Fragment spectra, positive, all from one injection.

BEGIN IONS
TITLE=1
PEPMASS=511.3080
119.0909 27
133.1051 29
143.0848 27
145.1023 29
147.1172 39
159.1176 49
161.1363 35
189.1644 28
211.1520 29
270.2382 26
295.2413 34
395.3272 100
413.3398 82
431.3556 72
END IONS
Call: Tentative composition C28H47O6S+. RT 5.5 min.

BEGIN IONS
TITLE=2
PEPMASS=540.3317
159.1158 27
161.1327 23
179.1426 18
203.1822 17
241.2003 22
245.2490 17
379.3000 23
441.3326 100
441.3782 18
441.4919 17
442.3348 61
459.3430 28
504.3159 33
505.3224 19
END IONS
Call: Tentative composition C29H50NO6S+. A better scan would help confirm this. RT 5.8 min.

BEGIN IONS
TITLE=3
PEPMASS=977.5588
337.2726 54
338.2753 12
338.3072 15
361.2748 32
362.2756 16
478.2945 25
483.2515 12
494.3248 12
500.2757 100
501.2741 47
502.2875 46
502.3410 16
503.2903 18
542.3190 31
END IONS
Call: Tentative composition C46H88N2NaO14P2+. This ion alone may not settle the call. Estimated probability 0.69. RT 6.5 min.

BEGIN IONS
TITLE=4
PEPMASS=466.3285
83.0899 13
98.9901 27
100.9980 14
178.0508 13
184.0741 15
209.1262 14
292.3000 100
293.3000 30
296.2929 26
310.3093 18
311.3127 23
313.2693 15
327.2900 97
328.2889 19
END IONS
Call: Tentatively the lipid LPE O-18:1 (C23H48NO6P, [M+H]+). A better scan would help confirm this. Estimated probability 0.54. RT 7.1 min.
Peaks:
327.2900 C20H39O3+
310.3093 C20H40NO+
296.2929 C19H38NO+
292.3000 C20H38N+
184.0741 C5H15NO4P+

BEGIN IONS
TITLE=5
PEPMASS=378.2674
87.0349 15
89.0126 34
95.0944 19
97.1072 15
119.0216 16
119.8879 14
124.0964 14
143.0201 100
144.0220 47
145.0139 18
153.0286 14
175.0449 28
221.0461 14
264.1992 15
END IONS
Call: By mass alone: 153.0286 C6H5N2O3+, 145.0139 C5H5O5+. RT 9.2 min.

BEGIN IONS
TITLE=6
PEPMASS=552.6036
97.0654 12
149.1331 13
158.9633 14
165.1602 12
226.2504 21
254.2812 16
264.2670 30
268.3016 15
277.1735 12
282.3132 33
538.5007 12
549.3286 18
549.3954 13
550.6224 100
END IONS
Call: By mass alone: 149.1331 C11H17+, 97.0654 C6H9O+. RT 12.1 min.

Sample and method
Species: Mus musculus
Mass spectrometer: maXis
Study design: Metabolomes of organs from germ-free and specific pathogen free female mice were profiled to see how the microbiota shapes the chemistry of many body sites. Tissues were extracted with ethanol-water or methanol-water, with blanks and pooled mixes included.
Run details: method: extraction ethanol-water (9:1); C18 positive ESI; health: healthy; genotype: germ free; extract: ethanol-water (9:1); sex: female
Project: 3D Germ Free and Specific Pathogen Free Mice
